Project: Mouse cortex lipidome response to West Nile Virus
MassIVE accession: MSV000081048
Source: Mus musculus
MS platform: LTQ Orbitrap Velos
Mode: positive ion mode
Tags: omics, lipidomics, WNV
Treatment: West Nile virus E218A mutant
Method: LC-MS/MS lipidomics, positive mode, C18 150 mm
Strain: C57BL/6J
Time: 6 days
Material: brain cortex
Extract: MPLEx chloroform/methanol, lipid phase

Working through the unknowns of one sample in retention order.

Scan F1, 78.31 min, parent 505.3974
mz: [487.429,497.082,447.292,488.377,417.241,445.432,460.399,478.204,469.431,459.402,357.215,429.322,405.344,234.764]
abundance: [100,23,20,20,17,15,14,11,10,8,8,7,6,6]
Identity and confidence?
Tentative composition C30H53N2O4+. This scan alone may not settle the call. Much of the strong signal is not assigned to this ion.

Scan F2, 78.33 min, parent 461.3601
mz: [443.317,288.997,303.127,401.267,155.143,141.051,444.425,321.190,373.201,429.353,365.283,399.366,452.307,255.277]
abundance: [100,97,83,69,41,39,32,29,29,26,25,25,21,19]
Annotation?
Fragments: 365.283 C26H37O+, 155.143 C10H19O+. Tentative composition C29H49O4+. Much of the strong signal is not assigned to this ion.

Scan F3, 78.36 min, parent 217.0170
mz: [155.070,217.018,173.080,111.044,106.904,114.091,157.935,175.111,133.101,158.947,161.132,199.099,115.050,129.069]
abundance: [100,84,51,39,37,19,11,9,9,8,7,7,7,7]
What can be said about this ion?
Small ions: 111.044 C6H7O2+.

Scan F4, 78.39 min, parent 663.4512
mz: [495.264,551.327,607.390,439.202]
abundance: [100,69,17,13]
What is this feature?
Main product ions: 607.390 C38H56O4P+, 551.327 C34H48O4P+, 495.264 C30H40O4P+, 439.202 C26H32O4P+. Likely Tris(2,4-di-tert-butylphenyl)phosphate, CC(C)(C)c1ccc(OP(=O)(Oc2ccc(C(C)(C)C)cc2C(C)(C)C)Oc2ccc(C(C)(C)C)cc2C(C)(C)C)c(C(C)(C)C)c1 (C42H63O4P, [M+H]+). Class: Organic phosphoric acids and derivatives.
Possible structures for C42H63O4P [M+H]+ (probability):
  Tris(2,4-di-tert-butylphenyl)phosphate, CC(C)(C)c1ccc(OP(=O)(Oc2ccc(C(C)(C)C)cc2C(C)(C)C)Oc2ccc(C(C)(C)C)cc2C(C)(C)C)c(C(C)(C)C)c1 0.80
  tris(3,5-ditert-butylphenyl) phosphate, CC(C)(C)c1cc(OP(=O)(Oc2cc(C(C)(C)C)cc(C(C)(C)C)c2)Oc2cc(C(C)(C)C)cc(C(C)(C)C)c2)cc(C(C)(C)C)c1 0.04
  not listed 0.16

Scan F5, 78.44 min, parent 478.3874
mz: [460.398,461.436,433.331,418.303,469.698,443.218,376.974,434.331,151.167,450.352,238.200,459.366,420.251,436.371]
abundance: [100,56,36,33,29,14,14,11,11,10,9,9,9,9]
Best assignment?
Tentative composition C29H52NO4+. This scan alone may not settle the call. Much of the strong signal is not assigned to this ion.

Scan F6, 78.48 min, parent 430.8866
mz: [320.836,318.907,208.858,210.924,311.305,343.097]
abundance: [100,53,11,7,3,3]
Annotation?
Reads as inorganic or metal-containing ion.

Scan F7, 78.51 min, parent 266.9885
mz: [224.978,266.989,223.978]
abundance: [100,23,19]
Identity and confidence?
Reads as inorganic or metal-containing ion.

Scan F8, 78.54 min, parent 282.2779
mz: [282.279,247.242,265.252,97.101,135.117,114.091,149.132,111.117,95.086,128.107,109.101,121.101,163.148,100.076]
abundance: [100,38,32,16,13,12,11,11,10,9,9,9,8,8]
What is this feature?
Assigned ions: 265.252 C18H33O+, 247.242 C18H31+, 149.132 C11H17+, 135.117 C10H15+, 114.091 C6H12NO+, 97.101 C7H13+. A weak lead: FA 18:1 amide, C18H35NO, [M+H]+.
